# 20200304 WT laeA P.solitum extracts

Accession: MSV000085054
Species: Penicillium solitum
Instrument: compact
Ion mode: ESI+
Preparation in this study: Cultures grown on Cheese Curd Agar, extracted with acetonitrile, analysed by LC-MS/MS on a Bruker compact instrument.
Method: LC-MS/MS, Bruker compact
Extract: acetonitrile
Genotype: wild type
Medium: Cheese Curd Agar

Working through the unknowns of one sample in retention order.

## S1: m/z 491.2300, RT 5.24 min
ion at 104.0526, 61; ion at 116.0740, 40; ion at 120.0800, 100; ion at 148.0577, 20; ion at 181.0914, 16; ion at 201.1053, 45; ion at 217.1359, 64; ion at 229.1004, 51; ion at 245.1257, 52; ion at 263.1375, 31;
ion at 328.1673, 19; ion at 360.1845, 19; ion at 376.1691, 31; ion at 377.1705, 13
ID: Ion C24H35N4O5S+, likely [M+H]+ of C24H34N4O5S; structure open. Confidence 0.74.
Peak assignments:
  104.0526: C4H10NS+
  120.0800: C8H10N+
  201.1053: C9H17N2OS+
Ranked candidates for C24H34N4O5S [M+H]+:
  CSCCC(N)C(=O)N1CCCC1C(=O)NC(Cc1ccccc1)C(=O)N1CCCC1C(=O)O (in silico), p=0.11
  CSCCC(NC(=O)C1CCCN1C(=O)C(N)Cc1ccccc1)C(=O)N1CCCC1C(=O)O (in silico), p=0.04
  none of these, p=0.85

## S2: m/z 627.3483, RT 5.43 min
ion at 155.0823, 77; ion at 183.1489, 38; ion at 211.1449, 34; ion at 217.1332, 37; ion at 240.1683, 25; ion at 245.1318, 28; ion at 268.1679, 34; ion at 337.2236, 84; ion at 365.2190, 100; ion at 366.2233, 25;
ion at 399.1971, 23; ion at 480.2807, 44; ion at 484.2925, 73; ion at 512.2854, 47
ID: Ion C32H47N6O7+, likely [M+H]+ of C32H46N6O7; structure open. Confidence 0.83.
Peak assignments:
  155.0823: C7H11N2O2+
  183.1489: C10H19N2O+
  211.1449: C11H19N2O2+
  217.1332: C13H17N2O+
  245.1318: C19H17+
  399.1971: C16H27N6O6+
  512.2854: C27H38N5O5+
Ranked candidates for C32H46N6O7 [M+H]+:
  CCC(C)C(NC(=O)C1CCCN1C(=O)CNC(=O)C1CCCN1C(=O)C(N)Cc1ccccc1)C(=O)N1CCCC1C(=O)O (in silico), p=0.07
  CC(C)CC(NC(=O)C1CCCN1C(=O)CNC(=O)C1CCCN1C(=O)C(N)Cc1ccccc1)C(=O)N1CCCC1C(=O)O (in silico), p=0.05
  none of these, p=0.88

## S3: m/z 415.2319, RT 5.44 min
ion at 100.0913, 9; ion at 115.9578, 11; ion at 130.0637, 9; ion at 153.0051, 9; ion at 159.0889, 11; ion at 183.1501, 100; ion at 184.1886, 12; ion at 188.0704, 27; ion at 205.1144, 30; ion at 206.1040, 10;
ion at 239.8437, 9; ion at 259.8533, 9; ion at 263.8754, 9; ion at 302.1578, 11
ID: [M+H]+ of C22H30N4O4; a weak lead is CC(C)CC(NC(=O)C1CCCN1)C(=O)NC(Cc1c[nH]c2ccccc12)C(=O)O or something close to it. This scan alone may not settle the call. Confidence 0.50.
Peak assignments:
  130.0637: C9H8N+
  153.0051: C4HN4O3+
  183.1501: C10H19N2O+
  188.0704: C11H10NO2+
Ranked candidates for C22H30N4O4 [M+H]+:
  CC(C)CC(NC(=O)C1CCCN1)C(=O)NC(Cc1c[nH]c2ccccc12)C(=O)O, p=0.22
  CCC(C)C(NC(=O)C1CCCN1)C(=O)NC(Cc1c[nH]c2ccccc12)C(=O)O, p=0.16
  none of these, p=0.62

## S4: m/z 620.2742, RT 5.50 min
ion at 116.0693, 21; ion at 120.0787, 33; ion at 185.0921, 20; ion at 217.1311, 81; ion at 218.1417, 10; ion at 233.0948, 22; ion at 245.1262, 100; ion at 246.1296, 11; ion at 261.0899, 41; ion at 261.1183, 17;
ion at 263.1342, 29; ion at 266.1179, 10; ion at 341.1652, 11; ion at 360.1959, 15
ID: Ion C29H42N5O8S+, likely [M+H]+ of C29H41N5O8S; structure open. This scan alone may not settle the call. Confidence 0.93.
Peak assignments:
  185.0921: C8H13N2O3+
Ranked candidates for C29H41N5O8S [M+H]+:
  CSCCC(NC(=O)C(N)CCC(=O)O)C(=O)N1CCCC1C(=O)NC(Cc1ccccc1)C(=O)N1CCCC1C(=O)O (in silico), p=0.21
  none of these, p=0.79

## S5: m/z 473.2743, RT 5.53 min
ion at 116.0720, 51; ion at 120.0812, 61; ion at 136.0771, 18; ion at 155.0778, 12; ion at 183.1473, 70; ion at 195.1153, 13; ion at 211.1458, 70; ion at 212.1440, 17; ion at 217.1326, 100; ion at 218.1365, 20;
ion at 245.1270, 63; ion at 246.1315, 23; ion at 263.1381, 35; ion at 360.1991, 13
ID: Ion formula probably C25H37N4O5+. Confidence 0.65.
Peak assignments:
  116.0720: C5H10NO2+
  120.0812: C8H10N+
  136.0771: C8H10NO+
  183.1473: C10H19N2O+
  195.1153: C15H15+
  212.1440: C15H18N+
  217.1326: C13H17N2O+
  360.1991: C24H26NO2+

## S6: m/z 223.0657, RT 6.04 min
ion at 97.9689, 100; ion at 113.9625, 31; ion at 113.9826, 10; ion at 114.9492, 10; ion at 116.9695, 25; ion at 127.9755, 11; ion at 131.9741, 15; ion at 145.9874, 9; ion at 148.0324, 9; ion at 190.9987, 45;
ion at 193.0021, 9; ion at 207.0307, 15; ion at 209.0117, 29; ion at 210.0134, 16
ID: Probably not a sample metabolite as such: iron adduct ion, FeC10H17NO+. This scan alone may not settle the call. Confidence 0.77.

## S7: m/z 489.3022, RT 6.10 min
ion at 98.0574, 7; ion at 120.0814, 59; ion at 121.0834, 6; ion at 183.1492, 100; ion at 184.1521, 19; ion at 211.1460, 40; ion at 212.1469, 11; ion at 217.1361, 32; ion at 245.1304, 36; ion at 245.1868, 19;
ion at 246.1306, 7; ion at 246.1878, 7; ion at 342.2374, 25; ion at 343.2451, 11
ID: Ion formula probably C26H41N4O5+. This scan alone may not settle the call. Confidence 0.72.
Peak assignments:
  120.0814: C8H10N+
  183.1492: C10H19N2O+
  217.1361: C13H17N2O+
  245.1868: C12H25N2O3+
  246.1306: C18H16N+
  342.2374: C17H32N3O4+
  343.2451: C19H35O5+

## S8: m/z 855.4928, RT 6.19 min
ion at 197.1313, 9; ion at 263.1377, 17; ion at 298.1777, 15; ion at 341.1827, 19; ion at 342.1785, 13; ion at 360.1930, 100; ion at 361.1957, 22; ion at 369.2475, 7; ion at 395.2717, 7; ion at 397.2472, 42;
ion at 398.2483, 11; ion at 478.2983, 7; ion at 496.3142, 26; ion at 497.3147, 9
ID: [M+H]+ of C43H66N8O10; a weak lead is CC(C)C(NC(=O)C(NC(=O)C1CCCN1C(=O)C(N)C(C)O)C(C)C)C(=O)NC(C(=O)N1CCCC1C(=O)N1CCCC1C(=O)NC(Cc1ccccc1)C(=O)O)C(C)C or something close to it. Confidence 0.58.
Peak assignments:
  197.1313: C15H17+
Ranked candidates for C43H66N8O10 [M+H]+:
  CC(C)C(NC(=O)C(NC(=O)C1CCCN1C(=O)C(N)C(C)O)C(C)C)C(=O)NC(C(=O)N1CCCC1C(=O)N1CCCC1C(=O)NC(Cc1ccccc1)C(=O)O)C(C)C, p=0.58
  none of these, p=0.42

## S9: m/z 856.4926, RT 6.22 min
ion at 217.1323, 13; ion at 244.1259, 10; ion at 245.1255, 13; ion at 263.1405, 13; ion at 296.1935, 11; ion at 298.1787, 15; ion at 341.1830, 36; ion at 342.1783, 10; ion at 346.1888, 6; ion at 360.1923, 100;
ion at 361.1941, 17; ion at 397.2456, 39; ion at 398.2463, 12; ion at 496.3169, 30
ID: Ion formula probably C43H67N8O10+. What was isolated is the M+1 isotope of that ion. Confidence 0.71.

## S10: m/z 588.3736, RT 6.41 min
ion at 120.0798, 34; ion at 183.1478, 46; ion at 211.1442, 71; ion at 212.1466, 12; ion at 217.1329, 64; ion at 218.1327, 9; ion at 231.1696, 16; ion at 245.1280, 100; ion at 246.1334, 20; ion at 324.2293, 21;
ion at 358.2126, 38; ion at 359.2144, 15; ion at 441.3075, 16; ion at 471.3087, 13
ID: [M+H]+ of C31H49N5O6; a weak lead is CCC(C)C(NC(=O)C1CCCN1C(=O)C(N)Cc1ccccc1)C(=O)NC(CC(C)C)C(=O)NC(C(=O)O)C(C)C or something close to it. Confidence 0.52.
Peak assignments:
  120.0798: C8H10N+
  211.1442: C11H19N2O2+
  217.1329: C13H17N2O+
  231.1696: C11H23N2O3+
  245.1280: C14H17N2O2+
Ranked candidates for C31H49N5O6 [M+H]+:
  CCC(C)C(NC(=O)C(NC(=O)C1CCCN1C(=O)C(N)Cc1ccccc1)C(C)CC)C(=O)NC(C(=O)O)C(C)C, p=0.15
  CCC(C)C(NC(=O)C1CCCN1C(=O)C(N)Cc1ccccc1)C(=O)NC(CC(C)C)C(=O)NC(C(=O)O)C(C)C, p=0.04
  none of these, p=0.81

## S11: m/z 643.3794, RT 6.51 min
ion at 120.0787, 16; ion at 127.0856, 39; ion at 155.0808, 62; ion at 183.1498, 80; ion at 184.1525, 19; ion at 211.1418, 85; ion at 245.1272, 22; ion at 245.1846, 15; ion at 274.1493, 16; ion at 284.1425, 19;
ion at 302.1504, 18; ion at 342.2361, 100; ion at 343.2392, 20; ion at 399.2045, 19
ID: [M+H]+ of C33H50N6O7; a weak lead is CCC(C)C(NC(=O)C1CCCN1C(=O)C(Cc1ccccc1)NC(=O)C1CCCN1C(=O)CN)C(=O)NC(CC(C)C)C(=O)O or something close to it. Likely class: Polypeptides. Confidence 0.50.
Peak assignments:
  127.0856: C6H11N2O+
  155.0808: C7H11N2O2+
  183.1498: C10H19N2O+
  245.1846: C12H25N2O3+
  274.1493: C10H20N5O4+
  302.1504: C16H20N3O3+
  399.2045: C21H27N4O4+
Ranked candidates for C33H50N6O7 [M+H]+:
  CCC(C)C(NC(=O)C(NC(=O)C1CCCN1C(=O)C(Cc1ccccc1)NC(=O)C1CCCN1C(=O)CN)C(C)CC)C(=O)O, p=0.09
  CCC(C)C(NC(=O)C1CCCN1C(=O)C(Cc1ccccc1)NC(=O)C1CCCN1C(=O)CN)C(=O)NC(CC(C)C)C(=O)O, p=0.03
  none of these, p=0.88

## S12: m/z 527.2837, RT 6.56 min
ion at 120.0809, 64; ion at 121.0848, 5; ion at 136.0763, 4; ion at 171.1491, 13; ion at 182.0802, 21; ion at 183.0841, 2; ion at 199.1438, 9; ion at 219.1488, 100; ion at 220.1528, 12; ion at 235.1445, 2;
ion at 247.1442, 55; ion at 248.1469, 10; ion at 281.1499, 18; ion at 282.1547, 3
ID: [M+H]+ of C28H38N4O6; a weak lead is Bilaid B, CC(C)C(NC(=O)C(N)Cc1ccccc1)C(=O)NC(C(=O)NC(Cc1ccc(O)cc1)C(=O)O)C(C)C or something close to it. Confidence 0.63.
Peak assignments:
  120.0809: C8H10N+
  136.0763: C8H10NO+
  171.1491: C9H19N2O+
  182.0802: C9H12NO3+
  199.1438: C10H19N2O2+
  219.1488: C13H19N2O+
  247.1442: C14H19N2O2+
  281.1499: C14H21N2O4+
Ranked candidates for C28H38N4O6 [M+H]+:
  Bilaid B, CC(C)C(NC(=O)C(N)Cc1ccccc1)C(=O)NC(C(=O)NC(Cc1ccc(O)cc1)C(=O)O)C(C)C, p=0.63
  none of these, p=0.37

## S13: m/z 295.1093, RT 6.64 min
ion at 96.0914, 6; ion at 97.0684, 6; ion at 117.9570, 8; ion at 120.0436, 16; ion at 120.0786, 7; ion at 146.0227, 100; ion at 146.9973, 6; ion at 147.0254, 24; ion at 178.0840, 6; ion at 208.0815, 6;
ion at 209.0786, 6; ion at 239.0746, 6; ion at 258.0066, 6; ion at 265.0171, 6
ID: Likely cyclopenin, CN1C(=O)c2ccccc2N=C(O)C12OC2c1ccccc1 (C17H14N2O3, [M+H]+). Confidence 0.85.
Peak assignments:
  120.0436: C7H6NO+
Ranked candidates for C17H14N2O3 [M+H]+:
  cyclopenin, CN1C(=O)c2ccccc2N=C(O)C12OC2c1ccccc1, p=0.85
  none of these, p=0.15

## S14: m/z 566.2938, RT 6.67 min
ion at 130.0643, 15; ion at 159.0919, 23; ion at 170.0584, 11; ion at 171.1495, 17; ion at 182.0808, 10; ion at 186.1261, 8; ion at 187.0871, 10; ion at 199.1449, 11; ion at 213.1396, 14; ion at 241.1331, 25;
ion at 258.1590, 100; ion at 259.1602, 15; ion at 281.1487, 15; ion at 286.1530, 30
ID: [M+H]+ of C30H39N5O6; a weak lead is Psegynamide C, CC(C)C(NC(=O)C(N)Cc1c[nH]c2ccccc12)C(=O)NC(C(=O)NC(Cc1ccc(O)cc1)C(=O)O)C(C)C or something close to it. Likely class: Polypeptides. This scan alone may not settle the call. Confidence 0.51.
Peak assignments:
  130.0643: C9H8N+
  159.0919: C10H11N2+
  171.1495: C9H19N2O+
  182.0808: C9H12NO3+
  186.1261: C13H16N+
  187.0871: C11H11N2O+
  199.1449: C10H19N2O2+
  213.1396: C14H17N2+
  241.1331: C15H17N2O+
Ranked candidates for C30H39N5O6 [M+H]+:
  Psegynamide C, CC(C)C(NC(=O)C(N)Cc1c[nH]c2ccccc12)C(=O)NC(C(=O)NC(Cc1ccc(O)cc1)C(=O)O)C(C)C, p=0.31
  none of these, p=0.69

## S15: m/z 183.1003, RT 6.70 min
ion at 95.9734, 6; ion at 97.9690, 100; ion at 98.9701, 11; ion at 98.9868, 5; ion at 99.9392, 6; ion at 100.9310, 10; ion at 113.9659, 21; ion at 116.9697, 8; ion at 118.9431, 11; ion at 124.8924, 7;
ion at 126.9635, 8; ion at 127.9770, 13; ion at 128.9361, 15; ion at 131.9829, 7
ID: Reads as inorganic or metal-containing ion. This scan alone may not settle the call. Confidence 0.78.

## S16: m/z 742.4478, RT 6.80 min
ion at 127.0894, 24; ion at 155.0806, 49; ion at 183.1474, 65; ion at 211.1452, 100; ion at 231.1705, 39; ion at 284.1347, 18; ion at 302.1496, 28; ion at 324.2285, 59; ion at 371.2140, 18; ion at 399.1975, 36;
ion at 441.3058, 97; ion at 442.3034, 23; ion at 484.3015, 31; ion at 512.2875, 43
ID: [M+H]+ of C38H59N7O8; a weak lead is CCC(C)C(NC(=O)C1CCCN1C(=O)C(Cc1ccccc1)NC(=O)C1CCCN1C(=O)CN)C(=O)NC(CC(C)C)C(=O)NC(C(=O)O)C(C)C or something close to it. Confidence 0.51.
Peak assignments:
  155.0806: C7H11N2O2+
  211.1452: C11H19N2O2+
  231.1705: C11H23N2O3+
Ranked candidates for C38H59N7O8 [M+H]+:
  CCC(C)C(NC(=O)C(NC(=O)C1CCCN1C(=O)C(Cc1ccccc1)NC(=O)C1CCCN1C(=O)CN)C(C)CC)C(=O)NC(C(=O)O)C(C)C, p=0.30
  CCC(C)C(NC(=O)C1CCCN1C(=O)C(Cc1ccccc1)NC(=O)C1CCCN1C(=O)CN)C(=O)NC(CC(C)C)C(=O)NC(C(=O)O)C(C)C, p=0.25
  none of these, p=0.45

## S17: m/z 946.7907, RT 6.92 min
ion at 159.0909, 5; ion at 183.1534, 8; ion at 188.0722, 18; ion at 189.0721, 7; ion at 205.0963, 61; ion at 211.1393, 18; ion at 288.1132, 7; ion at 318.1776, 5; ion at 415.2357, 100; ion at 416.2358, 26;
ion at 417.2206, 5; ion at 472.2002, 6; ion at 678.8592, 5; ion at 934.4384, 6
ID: Ion formula probably C61H104NO6+. Confidence 0.57.
Peak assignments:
  188.0722: C11H10NO2+
  189.0721: C15H9+
  416.2358: C31H30N+
  417.2206: C31H29O+

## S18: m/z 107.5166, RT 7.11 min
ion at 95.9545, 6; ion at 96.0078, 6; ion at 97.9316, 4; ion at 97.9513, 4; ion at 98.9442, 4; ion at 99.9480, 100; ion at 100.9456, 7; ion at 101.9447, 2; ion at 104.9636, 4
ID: Reads as inorganic or metal-containing ion. Confidence 0.80.

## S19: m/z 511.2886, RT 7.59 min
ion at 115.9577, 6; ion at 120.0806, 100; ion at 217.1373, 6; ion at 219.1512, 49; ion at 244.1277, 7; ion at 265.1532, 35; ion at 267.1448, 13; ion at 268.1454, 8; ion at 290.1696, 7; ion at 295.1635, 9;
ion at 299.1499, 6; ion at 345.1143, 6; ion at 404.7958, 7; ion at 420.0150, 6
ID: [M+H]+ of C28H38N4O5; a weak lead is Bilaid A, CC(C)C(NC(=O)C(N)Cc1ccccc1)C(=O)NC(C(=O)NC(Cc1ccccc1)C(=O)O)C(C)C or something close to it. This scan alone may not settle the call. Confidence 0.58.
Peak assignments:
  120.0806: C8H10N+
  219.1512: C13H19N2O+
  244.1277: C10H18N3O4+
  267.1448: C12H19N4O3+
  268.1454: C16H18N3O+
  290.1696: C12H24N3O5+
  295.1635: C15H23N2O4+
  299.1499: C16H19N4O2+
Ranked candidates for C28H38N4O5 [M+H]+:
  Bilaid A, CC(C)C(NC(=O)C(N)Cc1ccccc1)C(=O)NC(C(=O)NC(Cc1ccccc1)C(=O)O)C(C)C, p=0.58
  none of these, p=0.42

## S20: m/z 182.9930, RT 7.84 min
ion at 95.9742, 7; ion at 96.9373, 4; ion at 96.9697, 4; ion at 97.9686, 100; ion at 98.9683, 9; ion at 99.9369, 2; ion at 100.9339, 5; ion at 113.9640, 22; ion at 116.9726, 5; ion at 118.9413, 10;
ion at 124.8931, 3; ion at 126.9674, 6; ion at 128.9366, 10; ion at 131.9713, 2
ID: Reads as inorganic or metal-containing ion. Confidence 0.80.

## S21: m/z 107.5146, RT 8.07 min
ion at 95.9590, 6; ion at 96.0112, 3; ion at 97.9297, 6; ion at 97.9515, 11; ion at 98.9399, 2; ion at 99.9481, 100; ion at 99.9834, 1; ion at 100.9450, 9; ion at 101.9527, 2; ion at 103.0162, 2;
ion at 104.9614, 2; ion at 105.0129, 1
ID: Reads as inorganic or metal-containing ion. Confidence 0.80.

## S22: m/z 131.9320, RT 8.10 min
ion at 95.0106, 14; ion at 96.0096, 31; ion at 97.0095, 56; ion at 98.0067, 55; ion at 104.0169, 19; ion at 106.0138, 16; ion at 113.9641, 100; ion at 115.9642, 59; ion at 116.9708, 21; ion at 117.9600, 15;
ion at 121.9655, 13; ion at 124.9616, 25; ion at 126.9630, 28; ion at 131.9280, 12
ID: Reads as inorganic or metal-containing ion. This scan alone may not settle the call. Confidence 0.77.

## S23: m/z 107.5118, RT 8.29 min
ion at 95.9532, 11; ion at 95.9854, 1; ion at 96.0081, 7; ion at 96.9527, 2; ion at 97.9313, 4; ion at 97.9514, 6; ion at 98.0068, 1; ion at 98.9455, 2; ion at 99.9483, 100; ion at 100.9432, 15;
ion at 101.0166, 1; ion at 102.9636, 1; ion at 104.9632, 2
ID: Reads as inorganic or metal-containing ion. Confidence 0.80.

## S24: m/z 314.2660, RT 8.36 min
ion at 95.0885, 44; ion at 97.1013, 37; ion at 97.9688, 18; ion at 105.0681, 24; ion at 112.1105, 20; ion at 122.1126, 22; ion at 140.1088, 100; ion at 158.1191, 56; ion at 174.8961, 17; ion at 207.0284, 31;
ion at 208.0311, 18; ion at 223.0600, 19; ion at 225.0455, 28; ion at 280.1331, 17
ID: Ion formula C18H36NO3+; adduct and structure open. This scan alone may not settle the call. Some main peaks are unassigned, so the spectrum may be mixed.

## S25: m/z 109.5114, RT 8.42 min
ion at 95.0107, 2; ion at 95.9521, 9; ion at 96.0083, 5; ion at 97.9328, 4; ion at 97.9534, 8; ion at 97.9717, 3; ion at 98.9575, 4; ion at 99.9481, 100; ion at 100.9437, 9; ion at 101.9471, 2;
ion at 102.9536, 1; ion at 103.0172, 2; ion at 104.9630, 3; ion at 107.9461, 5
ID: Reads as inorganic or metal-containing ion. Confidence 0.80.

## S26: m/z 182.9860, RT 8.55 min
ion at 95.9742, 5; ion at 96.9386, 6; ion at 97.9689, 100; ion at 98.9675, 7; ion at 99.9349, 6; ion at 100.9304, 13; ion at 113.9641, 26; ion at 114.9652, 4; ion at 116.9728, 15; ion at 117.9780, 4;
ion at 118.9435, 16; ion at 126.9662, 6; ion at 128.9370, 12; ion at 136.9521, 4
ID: Reads as inorganic or metal-containing ion. Confidence 0.80.

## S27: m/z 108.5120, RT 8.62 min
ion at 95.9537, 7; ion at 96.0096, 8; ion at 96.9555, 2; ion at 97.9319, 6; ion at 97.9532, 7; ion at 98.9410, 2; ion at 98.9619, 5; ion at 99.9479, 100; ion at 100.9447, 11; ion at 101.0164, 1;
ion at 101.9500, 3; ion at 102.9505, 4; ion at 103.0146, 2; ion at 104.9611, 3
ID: Reads as inorganic or metal-containing ion. Confidence 0.80.

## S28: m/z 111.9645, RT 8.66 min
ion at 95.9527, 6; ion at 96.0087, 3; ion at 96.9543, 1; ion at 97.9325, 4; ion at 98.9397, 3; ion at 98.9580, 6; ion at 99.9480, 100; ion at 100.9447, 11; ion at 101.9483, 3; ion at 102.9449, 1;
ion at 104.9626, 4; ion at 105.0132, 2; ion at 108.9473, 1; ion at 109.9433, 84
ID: Reads as inorganic or metal-containing ion. Confidence 0.80.

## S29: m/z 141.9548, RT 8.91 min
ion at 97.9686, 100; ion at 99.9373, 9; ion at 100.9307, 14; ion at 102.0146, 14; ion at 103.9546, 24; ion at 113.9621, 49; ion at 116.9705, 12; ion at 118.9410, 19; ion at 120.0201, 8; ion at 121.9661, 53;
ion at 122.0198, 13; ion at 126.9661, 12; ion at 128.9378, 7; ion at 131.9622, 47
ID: Reads as inorganic or metal-containing ion. Confidence 0.80.
